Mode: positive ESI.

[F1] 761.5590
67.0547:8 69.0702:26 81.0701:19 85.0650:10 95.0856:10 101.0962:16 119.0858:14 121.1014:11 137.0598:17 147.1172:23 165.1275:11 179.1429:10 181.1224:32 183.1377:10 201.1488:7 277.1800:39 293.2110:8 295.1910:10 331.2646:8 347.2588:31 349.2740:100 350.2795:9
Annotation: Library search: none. Formula: undetermined. Low-mass fragments fit 147.1172 C11H15+, 121.1014 C9H13+, 119.0858 C9H11+, 101.0962 C6H13O+, 95.0856 C7H11+, 85.0650 C5H9O+, 81.0701 C6H9+, 69.0702 C5H9+, 67.0547 C5H7+. RT 5.7 min.

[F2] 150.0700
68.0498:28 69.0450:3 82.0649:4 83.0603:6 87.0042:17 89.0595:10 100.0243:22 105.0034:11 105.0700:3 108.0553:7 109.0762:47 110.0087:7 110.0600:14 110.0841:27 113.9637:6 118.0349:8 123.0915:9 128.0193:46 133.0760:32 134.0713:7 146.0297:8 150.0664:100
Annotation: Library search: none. Formula: undetermined. Low-mass fragments fit 89.0595 C4H9O2+. Often a marker: 89.0595 (polyethylene glycol unit); isomers are possible. RT 5.8 min.

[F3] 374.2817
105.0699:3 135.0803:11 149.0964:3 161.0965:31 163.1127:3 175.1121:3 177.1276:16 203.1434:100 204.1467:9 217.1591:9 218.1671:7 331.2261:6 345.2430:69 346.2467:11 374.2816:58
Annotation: Tentative composition C22H36N3O2+. Estimated probability 0.51. RT 5.9 min.
Assigned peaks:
  135.0803 = C9H11O+
  161.0965 = C11H13O+
  177.1276 = C12H17O+ (C10H19N3O lost)
  203.1434 = C14H19O+ (C8H17N3O lost)
  217.1591 = C15H21O+ (C7H15N3O lost)
  345.2430 = C20H31N3O2+•
  374.2816 = precursor

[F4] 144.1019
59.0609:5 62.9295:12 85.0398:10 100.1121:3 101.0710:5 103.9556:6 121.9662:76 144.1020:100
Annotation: Tentative composition C7H14NO2+. RT 5.9 min.

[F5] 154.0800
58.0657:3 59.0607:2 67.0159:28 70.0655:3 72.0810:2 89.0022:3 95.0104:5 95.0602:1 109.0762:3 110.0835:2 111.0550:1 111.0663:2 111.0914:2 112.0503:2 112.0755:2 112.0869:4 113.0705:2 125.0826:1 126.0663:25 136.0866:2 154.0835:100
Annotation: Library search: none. Formula: undetermined. RT 6.0 min.

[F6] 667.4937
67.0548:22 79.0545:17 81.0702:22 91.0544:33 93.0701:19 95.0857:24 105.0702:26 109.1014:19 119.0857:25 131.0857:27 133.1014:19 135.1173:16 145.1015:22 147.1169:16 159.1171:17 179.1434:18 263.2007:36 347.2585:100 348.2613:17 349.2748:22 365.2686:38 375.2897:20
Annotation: Tentative composition C42H67O6+. Estimated probability 0.59. RT 6.0 min.
Assigned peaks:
  67.0548 = C5H7+
  79.0545 = C6H7+
  81.0702 = C6H9+
  91.0544 = C7H7+
  93.0701 = C7H9+
  95.0857 = C7H11+
  105.0702 = C8H9+
  109.1014 = C8H13+
  119.0857 = C9H11+
  131.0857 = C10H11+
  133.1014 = C10H13+
  135.1173 = C10H15+
  145.1015 = C11H13+
  147.1169 = C11H15+
  159.1171 = C12H15+
  179.1434 = C12H19O+
  263.2007 = C17H27O2+
  347.2585 = C22H35O3+
  349.2748 = C22H37O3+
  365.2686 = C22H37O4+
  375.2897 = C24H39O3+

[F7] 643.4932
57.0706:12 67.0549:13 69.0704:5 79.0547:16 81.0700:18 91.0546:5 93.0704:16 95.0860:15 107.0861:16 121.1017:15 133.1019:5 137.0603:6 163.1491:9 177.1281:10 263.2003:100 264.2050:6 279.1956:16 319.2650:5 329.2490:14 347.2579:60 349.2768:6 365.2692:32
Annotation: Tentative composition C40H67O6+. Estimated probability 0.61. RT 6.1 min.
Assigned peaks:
  57.0706 = C4H9+
  67.0549 = C5H7+
  69.0704 = C5H9+
  79.0547 = C6H7+
  81.0700 = C6H9+
  91.0546 = C7H7+
  93.0704 = C7H9+
  95.0860 = C7H11+
  107.0861 = C8H11+
  121.1017 = C9H13+
  133.1019 = C10H13+
  137.0603 = C8H9O2+
  163.1491 = C12H19+
  177.1281 = C12H17O+
  263.2003 = C17H27O2+
  279.1956 = C17H27O3+
  319.2650 = C21H35O2+
  329.2490 = C22H33O2+
  347.2579 = C22H35O3+
  365.2692 = C22H37O4+

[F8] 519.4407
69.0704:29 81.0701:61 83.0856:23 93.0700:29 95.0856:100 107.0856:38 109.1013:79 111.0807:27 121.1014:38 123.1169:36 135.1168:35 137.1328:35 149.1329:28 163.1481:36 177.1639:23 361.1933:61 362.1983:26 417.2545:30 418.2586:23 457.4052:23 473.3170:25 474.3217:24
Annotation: Tentative composition C33H59O4+. Estimated probability 0.63. RT 6.1 min.
Assigned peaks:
  69.0704 = C5H9+
  81.0701 = C6H9+
  83.0856 = C6H11+
  93.0700 = C7H9+
  95.0856 = C7H11+
  107.0856 = C8H11+
  109.1013 = C8H13+
  111.0807 = C7H11O+
  121.1014 = C9H13+
  123.1169 = C9H15+
  135.1168 = C10H15+
  137.1328 = C10H17+
  149.1329 = C11H17+
  163.1481 = C12H19+
  177.1639 = C13H21+
  457.4052 = C31H53O2+ (C2H6O2 lost)

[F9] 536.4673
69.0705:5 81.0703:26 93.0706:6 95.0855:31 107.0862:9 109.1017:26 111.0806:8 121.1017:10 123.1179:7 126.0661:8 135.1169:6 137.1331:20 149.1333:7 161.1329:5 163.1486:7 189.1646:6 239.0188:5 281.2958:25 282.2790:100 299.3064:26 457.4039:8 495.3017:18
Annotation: Tentative composition C33H62NO4+. This ion alone may not settle the call. Estimated probability 0.81. RT 6.1 min.
Assigned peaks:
  69.0705 = C5H9+
  81.0703 = C6H9+
  93.0706 = C7H9+
  95.0855 = C7H11+
  107.0862 = C8H11+
  109.1017 = C8H13+
  111.0806 = C7H11O+
  121.1017 = C9H13+
  123.1179 = C9H15+
  135.1169 = C10H15+
  137.1331 = C10H17+
  149.1333 = C11H17+
  161.1329 = C12H17+
  163.1486 = C12H19+
  189.1646 = C14H21+
  282.2790 = C18H36NO+
  457.4039 = C31H53O2+ (C2H9NO2 lost)

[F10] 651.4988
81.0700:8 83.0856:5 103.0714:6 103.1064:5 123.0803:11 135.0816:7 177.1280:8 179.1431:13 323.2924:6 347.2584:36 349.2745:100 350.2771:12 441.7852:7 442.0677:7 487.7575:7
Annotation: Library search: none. Formula: undetermined. Low-mass fragments fit 83.0856 C6H11+, 81.0700 C6H9+. RT 6.4 min.

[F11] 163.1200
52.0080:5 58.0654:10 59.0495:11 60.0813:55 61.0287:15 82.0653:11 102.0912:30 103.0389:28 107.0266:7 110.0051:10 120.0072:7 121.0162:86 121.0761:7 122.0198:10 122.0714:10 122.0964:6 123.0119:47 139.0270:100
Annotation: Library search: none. Formula: undetermined. Low-mass fragments fit 82.0653 C5H8N+, 60.0813 C3H10N+, 58.0654 C3H8N+. RT 6.4 min.

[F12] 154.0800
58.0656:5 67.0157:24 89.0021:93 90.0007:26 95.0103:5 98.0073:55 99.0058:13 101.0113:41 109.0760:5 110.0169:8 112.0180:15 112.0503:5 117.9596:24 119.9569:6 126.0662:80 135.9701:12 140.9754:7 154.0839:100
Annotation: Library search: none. Formula: undetermined. RT 6.5 min.

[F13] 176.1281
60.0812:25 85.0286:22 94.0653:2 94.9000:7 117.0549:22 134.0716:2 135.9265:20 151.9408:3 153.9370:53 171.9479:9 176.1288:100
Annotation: The ion is C8H18NO3+. RT 6.6 min.

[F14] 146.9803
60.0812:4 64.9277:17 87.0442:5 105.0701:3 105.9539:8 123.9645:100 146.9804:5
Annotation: Reads as inorganic or metal-containing ion. Estimated probability 0.80. RT 6.8 min.

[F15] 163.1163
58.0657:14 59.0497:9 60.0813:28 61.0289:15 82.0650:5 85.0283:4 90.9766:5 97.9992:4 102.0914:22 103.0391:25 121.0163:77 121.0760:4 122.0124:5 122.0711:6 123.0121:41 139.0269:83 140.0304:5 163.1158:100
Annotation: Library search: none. Formula: undetermined. Low-mass fragments fit 59.0497 C3H7O+. RT 6.8 min.

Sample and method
Source given for the study: environmental samples
Instrument: Q Exactive
Preparation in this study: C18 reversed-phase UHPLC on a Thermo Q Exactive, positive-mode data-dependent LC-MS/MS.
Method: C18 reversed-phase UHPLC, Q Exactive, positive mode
Data set: EMP 500 Metabolomics
MassIVE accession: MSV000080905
